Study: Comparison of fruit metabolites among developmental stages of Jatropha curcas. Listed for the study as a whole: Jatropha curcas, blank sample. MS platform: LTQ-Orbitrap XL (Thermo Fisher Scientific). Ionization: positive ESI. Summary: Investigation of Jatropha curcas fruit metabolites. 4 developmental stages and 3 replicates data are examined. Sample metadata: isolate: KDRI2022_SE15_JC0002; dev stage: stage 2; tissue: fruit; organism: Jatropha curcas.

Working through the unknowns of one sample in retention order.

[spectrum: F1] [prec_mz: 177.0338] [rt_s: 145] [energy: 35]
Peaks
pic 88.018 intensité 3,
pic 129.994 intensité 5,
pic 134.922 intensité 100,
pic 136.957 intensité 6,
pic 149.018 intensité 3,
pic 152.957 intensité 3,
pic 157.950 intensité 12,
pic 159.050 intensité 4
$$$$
Reads as inorganic or metal-containing ion. Confidence 0.80.

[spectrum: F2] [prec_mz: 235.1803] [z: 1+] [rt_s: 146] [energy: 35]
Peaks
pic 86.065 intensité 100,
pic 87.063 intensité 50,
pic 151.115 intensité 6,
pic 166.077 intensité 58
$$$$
Tentative composition C14H23N2O+. Some main peaks are unassigned, so the spectrum may be mixed.

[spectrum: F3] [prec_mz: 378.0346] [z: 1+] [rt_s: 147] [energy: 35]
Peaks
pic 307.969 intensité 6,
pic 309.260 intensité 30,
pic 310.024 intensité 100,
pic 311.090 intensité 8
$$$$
Reads as inorganic or metal-containing ion. A better scan would help confirm this. Confidence 0.78.

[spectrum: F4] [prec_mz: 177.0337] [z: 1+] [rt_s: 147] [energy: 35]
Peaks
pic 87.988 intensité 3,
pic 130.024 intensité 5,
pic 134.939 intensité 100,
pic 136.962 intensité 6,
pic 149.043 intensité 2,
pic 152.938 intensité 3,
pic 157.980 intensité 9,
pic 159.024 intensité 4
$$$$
Reads as inorganic or metal-containing ion. A better scan would help confirm this. Confidence 0.78.

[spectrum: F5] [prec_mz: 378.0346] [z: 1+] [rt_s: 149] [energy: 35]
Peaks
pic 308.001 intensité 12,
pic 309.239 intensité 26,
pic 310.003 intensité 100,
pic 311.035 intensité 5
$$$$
Reads as inorganic or metal-containing ion. A better scan would help confirm this. Confidence 0.78.

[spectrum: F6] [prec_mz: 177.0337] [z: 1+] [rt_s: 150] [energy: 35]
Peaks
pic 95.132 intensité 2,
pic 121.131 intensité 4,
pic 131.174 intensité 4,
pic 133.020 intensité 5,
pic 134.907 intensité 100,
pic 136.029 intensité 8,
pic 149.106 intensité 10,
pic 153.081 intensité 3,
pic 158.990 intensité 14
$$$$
Reads as inorganic or metal-containing ion. A better scan would help confirm this. Confidence 0.78.

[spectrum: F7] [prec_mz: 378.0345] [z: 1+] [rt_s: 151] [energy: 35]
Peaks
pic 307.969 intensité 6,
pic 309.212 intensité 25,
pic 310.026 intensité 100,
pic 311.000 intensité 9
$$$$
Reads as inorganic or metal-containing ion. A better scan would help confirm this. Confidence 0.78.

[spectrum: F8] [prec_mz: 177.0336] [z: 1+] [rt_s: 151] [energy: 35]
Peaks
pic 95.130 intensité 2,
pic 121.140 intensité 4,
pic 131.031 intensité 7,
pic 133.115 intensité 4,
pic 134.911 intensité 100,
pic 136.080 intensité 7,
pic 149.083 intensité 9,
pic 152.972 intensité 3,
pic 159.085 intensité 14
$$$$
Reads as inorganic or metal-containing ion. A better scan would help confirm this. Confidence 0.78.

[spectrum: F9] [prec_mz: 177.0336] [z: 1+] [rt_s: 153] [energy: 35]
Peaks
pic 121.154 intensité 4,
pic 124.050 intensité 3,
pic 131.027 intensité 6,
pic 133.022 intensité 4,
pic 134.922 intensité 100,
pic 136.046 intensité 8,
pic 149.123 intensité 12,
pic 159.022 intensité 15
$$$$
Reads as inorganic or metal-containing ion. A better scan would help confirm this. Confidence 0.78.

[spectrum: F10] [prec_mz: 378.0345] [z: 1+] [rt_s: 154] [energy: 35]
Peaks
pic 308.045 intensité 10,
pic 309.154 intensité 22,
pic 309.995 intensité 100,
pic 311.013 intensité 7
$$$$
Reads as inorganic or metal-containing ion. A better scan would help confirm this. Confidence 0.78.

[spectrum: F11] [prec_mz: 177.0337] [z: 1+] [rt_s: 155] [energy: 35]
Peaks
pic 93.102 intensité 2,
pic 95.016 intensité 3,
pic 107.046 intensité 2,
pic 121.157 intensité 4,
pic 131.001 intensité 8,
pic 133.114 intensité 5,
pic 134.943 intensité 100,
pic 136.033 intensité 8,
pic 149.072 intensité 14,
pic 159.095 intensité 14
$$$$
Reads as inorganic or metal-containing ion. A better scan would help confirm this. Confidence 0.78.

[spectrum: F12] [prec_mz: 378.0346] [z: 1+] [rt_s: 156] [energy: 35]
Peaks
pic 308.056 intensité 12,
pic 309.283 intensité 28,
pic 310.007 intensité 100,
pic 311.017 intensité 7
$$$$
Reads as inorganic or metal-containing ion. A better scan would help confirm this. Confidence 0.78.

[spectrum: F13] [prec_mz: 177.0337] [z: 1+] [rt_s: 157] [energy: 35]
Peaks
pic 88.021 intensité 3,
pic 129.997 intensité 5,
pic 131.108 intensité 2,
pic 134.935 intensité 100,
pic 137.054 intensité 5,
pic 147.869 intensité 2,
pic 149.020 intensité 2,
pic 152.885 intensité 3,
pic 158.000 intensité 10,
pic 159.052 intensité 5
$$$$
Reads as inorganic or metal-containing ion. A better scan would help confirm this. Confidence 0.78.

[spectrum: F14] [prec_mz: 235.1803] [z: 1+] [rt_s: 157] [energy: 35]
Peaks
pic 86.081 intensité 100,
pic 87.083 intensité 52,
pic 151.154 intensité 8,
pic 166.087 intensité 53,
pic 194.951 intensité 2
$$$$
Tentative composition C14H23N2O+. A better scan would help confirm this. Some main peaks are unassigned, so the spectrum may be mixed.

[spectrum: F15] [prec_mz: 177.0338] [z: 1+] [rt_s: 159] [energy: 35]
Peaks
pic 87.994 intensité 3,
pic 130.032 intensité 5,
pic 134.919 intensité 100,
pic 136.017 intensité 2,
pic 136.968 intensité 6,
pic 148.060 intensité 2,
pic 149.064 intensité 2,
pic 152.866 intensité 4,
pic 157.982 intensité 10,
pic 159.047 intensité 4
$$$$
Reads as inorganic or metal-containing ion. Confidence 0.80.

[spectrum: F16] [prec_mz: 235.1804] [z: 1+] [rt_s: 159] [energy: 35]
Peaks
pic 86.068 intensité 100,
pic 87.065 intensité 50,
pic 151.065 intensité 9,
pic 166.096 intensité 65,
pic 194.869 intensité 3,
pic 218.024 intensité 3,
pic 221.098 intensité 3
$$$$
Tentative composition C14H23N2O+. A better scan would help confirm this. Some main peaks are unassigned, so the spectrum may be mixed.
